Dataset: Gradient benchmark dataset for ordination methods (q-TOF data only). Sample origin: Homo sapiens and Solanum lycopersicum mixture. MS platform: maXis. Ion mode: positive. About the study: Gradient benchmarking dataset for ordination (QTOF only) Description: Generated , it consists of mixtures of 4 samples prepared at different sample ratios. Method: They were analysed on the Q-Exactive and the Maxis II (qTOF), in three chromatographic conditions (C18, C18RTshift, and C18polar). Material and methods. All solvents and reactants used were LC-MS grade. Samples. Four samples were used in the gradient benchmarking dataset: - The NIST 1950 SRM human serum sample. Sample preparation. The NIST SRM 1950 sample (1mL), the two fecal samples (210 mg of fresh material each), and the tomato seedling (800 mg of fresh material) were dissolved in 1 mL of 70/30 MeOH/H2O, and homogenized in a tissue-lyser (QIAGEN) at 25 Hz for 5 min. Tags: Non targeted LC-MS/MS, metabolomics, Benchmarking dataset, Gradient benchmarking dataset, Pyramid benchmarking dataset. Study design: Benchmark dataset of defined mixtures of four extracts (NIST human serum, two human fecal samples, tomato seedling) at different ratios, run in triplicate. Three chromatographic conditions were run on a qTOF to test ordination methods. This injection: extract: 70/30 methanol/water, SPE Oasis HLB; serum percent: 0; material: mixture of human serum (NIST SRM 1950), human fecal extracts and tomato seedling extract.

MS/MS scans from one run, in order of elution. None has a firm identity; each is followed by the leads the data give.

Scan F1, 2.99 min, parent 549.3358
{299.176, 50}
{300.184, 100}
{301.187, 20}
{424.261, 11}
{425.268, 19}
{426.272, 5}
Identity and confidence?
Best ion formula, uncertain: C32H43N4O4+. What was isolated is the M+2 isotope of that ion.

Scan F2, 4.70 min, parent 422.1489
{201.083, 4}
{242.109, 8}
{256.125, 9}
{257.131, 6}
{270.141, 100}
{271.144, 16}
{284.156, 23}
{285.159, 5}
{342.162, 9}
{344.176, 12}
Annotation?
[M+H]+ of C20H24FN3O4S; a weak lead is CC(C)c1nc(N(C)S(C)(=O)=O)nc(-c2ccc(F)cc2)c1C=CC1OCCO1 or something close to it.

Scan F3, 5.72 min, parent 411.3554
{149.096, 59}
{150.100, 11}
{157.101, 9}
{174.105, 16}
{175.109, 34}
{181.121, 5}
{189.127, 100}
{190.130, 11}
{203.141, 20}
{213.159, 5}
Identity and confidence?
A weak lead: FA 18:1 amide of lysine, C24H46N2O3, [M+H]+. This scan alone may not settle the call.

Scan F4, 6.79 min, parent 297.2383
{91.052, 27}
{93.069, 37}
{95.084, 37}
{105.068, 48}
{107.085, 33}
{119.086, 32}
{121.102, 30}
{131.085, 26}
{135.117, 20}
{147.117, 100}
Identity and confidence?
Fragment formulas: 147.117 C11H15+, 105.068 C8H9+, 95.084 C7H11+, 93.069 C7H9+. Ion C18H33O3+, likely [M+H]+ of C18H32O3; structure open.

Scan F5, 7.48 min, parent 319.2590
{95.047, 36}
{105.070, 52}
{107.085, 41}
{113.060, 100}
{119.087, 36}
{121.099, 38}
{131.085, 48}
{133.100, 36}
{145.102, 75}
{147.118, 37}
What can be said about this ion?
Best ion formula, uncertain: C21H35O2+.

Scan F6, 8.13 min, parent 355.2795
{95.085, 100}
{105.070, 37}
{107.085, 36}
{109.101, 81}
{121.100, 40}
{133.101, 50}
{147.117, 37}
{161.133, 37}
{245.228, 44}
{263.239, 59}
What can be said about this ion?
Fragments: 263.239 C18H31O+, 245.228 C18H29+, 133.101 C10H13+, 121.100 C9H13+, 109.101 C8H13+, 95.085 C7H11+. Ion C21H39O4+, likely [M+H]+ of C21H38O4; structure open.

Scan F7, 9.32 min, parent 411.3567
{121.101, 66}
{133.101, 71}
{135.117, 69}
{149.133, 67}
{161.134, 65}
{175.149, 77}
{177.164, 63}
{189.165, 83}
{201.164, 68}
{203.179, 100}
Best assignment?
Ion C29H47O+, likely [M+H]+ of C29H46O; structure open. Likely class: Prenol lipids.
Chance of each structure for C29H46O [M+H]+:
  0.16 CC1(C)CCC2CCC3(C)C(=CCC4C5(C)CCC(=O)C(C)(C)C5CCC43C)C2C1
  0.03 CC1CCC2(C)CCC3(C)C(=CCC4C5(C)CCC(=O)C(C)C5CCC43C)C2C1C
  0.81 something else

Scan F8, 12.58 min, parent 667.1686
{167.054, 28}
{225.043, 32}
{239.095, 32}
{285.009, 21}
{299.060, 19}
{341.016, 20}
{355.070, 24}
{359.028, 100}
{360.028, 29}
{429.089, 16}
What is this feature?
Reads as siloxane background ion.
